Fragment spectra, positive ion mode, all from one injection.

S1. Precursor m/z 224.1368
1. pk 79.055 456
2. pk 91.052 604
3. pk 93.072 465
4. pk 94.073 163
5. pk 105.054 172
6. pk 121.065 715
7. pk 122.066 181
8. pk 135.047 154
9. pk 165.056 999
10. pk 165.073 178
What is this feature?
Not annotated. It comes off at 466 s.

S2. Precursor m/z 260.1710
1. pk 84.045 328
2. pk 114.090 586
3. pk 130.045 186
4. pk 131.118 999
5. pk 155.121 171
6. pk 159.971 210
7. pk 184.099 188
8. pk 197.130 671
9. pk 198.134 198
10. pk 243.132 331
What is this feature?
Small ions: 84.045 C4H6NO+. Commonly read as 84.045 (glutamate or glutamine fragment), though other structures fit. It comes off at 180 s.

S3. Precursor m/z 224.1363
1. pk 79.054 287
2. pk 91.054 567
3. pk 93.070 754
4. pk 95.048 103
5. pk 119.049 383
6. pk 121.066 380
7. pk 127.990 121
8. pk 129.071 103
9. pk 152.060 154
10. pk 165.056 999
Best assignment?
Unassigned. It comes off at 171 s.

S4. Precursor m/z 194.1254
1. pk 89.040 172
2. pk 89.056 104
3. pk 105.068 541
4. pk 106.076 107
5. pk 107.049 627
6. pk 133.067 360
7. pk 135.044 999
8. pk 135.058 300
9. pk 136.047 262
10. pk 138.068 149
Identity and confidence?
Unassigned. It comes off at 376 s.

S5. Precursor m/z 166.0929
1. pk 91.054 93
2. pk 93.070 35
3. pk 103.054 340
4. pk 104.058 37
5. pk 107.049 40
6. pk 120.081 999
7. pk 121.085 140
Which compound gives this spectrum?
Tentative composition C6H16NO2S+. This ion alone may not settle the call. Some main peaks are unassigned, so the spectrum may be mixed. It comes off at 293 s.

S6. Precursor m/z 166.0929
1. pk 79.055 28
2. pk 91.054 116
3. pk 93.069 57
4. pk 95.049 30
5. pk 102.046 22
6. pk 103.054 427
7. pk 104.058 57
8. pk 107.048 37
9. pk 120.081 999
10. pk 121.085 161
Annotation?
Tentative composition C6H16NO2S+. This ion alone may not settle the call. Some main peaks are unassigned, so the spectrum may be mixed. It comes off at 291 s.

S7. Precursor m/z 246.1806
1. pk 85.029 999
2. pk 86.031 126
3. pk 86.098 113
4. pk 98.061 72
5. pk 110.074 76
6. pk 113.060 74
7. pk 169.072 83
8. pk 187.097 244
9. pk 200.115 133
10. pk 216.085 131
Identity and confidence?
Small ions: 86.098 C5H12N+. It comes off at 404 s.

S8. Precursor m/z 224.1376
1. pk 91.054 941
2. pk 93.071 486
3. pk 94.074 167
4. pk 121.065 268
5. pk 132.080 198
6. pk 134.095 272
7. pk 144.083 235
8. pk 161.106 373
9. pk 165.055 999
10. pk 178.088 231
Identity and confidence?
Small ions: 93.071 C7H9+. It comes off at 330 s.

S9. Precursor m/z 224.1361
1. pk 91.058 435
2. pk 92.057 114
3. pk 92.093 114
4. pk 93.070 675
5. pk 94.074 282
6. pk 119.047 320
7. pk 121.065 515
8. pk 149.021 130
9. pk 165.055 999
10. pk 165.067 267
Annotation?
Losses from the precursor: C5H8O4 to 92.093. It comes off at 24 s.

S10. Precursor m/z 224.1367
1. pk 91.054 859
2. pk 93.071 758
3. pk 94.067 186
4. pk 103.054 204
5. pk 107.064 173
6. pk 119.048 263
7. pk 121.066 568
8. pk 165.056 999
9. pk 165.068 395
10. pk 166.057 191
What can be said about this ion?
No confident match or formula. It comes off at 213 s.

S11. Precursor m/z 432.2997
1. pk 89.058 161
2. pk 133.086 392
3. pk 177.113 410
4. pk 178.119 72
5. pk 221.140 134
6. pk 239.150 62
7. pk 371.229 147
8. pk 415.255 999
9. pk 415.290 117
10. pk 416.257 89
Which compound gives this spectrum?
Small ions: 89.058 C4H9O2+. Commonly read as 89.058 (polyethylene glycol unit), though other structures fit. Formula candidates: C22H42NO7+ (77% of fragment height). It comes off at 444 s.

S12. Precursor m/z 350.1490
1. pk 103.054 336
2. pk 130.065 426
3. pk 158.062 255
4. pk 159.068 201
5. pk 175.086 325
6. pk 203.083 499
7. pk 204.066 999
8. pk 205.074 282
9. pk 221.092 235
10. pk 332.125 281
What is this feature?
No annotation. It comes off at 361 s.

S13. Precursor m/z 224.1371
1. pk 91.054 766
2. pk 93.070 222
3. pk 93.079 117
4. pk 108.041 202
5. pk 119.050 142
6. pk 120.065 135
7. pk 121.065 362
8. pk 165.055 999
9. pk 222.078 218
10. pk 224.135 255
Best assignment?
Unassigned. It comes off at 161 s.

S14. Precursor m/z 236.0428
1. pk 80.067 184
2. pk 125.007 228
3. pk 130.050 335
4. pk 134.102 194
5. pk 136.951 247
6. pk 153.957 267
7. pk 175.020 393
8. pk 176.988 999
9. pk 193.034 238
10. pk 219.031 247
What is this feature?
Losses from the precursor: HNCO to 193.034. It comes off at 124 s.

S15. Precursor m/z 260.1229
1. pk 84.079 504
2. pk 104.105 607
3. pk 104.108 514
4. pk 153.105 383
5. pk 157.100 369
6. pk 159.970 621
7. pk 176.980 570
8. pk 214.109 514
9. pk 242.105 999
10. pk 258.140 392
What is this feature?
Small ions: 104.108 C5H14NO+, 84.079 C5H10N+. Commonly read as 104.108 (choline), 84.079 (lysine or pipecolate immonium), though other structures fit. It comes off at 62 s.

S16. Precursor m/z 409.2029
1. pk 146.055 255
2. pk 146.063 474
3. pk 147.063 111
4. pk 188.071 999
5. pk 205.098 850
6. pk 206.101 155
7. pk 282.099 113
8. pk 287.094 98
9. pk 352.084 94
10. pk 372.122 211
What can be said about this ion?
No confident match or formula. It comes off at 371 s.

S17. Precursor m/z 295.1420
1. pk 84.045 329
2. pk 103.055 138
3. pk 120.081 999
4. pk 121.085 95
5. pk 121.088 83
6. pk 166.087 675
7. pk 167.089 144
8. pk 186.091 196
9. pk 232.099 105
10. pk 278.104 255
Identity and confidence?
Formula candidates: C13H19N4O4+ (94% of fragment height). It comes off at 398 s.

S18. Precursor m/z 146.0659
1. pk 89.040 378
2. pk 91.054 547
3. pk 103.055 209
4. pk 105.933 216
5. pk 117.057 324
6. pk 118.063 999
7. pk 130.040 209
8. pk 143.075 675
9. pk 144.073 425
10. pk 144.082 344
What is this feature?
Unknown. It comes off at 370 s.

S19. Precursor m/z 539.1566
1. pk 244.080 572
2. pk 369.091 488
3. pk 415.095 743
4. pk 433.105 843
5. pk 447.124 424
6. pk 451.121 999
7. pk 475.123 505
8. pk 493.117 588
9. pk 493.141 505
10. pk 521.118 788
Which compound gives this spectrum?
Formula candidates: C23H27N2O13+ (100% of fragment height). It comes off at 323 s.

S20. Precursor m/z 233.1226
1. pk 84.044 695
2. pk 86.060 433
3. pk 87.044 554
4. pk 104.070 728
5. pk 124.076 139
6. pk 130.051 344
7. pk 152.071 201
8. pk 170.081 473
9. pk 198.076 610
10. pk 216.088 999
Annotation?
Small ions: 104.070 C4H10NO2+, 87.044 C4H7O2+, 86.060 C4H8NO+. It comes off at 89 s.

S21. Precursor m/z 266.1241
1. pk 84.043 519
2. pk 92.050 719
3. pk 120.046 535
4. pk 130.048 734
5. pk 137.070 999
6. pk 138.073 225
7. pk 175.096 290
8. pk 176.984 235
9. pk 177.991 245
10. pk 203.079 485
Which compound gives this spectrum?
Not annotated. It comes off at 209 s.

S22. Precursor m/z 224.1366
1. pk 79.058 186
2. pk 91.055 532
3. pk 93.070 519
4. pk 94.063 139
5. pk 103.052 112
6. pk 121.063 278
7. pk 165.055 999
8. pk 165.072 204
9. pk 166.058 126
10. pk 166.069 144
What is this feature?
Unknown. It comes off at 475 s.

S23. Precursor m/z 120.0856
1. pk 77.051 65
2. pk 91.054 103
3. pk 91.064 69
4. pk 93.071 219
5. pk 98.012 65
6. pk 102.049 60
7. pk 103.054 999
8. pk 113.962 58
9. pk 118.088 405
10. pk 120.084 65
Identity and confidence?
No confident match or formula. It comes off at 300 s.

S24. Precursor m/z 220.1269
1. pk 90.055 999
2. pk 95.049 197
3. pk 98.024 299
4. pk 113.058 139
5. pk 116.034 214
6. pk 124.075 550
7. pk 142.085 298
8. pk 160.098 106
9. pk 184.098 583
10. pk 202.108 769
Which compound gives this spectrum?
Small ions: 116.034 C4H6NO3+, 90.055 C3H8NO2+. It comes off at 339 s.

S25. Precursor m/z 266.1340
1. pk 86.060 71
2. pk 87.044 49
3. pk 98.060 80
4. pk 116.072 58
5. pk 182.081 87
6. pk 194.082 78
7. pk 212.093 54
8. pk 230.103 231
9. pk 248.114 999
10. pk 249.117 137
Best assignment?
Small ions: 116.072 C5H10NO2+, 86.060 C4H8NO+. It comes off at 46 s.

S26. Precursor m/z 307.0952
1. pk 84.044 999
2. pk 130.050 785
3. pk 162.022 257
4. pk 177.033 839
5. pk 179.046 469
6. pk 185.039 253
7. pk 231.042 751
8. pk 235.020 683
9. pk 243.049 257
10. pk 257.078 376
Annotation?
Unassigned. It comes off at 187 s.

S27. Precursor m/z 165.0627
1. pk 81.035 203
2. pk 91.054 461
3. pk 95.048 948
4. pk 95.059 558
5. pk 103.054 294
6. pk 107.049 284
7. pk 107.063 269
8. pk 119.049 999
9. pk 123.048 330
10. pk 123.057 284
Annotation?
No confident match or formula. It comes off at 136 s.

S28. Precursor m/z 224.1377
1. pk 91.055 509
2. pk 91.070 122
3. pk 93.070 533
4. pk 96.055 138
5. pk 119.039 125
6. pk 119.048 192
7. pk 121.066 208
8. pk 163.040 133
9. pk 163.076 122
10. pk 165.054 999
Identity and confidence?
Unknown. It comes off at 424 s.

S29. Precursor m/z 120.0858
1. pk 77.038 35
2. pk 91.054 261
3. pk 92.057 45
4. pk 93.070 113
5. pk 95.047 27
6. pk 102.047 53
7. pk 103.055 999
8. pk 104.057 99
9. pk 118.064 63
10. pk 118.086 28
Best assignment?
Tentative composition C5H14NS+. The call may need more than this one scan. Some main peaks are unassigned, so the spectrum may be mixed. It comes off at 293 s.

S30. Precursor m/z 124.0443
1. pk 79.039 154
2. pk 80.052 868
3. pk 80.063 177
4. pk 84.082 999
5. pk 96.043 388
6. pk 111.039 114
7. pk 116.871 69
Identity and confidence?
Unassigned. It comes off at 73 s.

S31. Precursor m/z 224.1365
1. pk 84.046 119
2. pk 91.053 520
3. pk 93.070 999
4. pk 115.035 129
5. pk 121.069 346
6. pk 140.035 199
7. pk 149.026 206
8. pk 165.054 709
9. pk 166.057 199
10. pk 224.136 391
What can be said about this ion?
No annotation. It comes off at 122 s.

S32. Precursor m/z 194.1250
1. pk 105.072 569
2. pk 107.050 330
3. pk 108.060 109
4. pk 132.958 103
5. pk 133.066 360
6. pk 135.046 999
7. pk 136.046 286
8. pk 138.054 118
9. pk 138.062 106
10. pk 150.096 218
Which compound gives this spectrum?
Losses from the precursor: C4H8 to 138.062. It comes off at 476 s.

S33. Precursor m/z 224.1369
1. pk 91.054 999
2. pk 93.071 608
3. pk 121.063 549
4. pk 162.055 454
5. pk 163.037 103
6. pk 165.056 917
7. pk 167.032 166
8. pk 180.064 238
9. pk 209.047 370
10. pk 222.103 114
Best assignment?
Unknown. It comes off at 304 s.

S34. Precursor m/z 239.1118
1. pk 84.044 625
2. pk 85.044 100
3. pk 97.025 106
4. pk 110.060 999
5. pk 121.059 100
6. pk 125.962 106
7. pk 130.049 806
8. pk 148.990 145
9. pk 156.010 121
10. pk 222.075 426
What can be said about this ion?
Unknown. It comes off at 169 s.
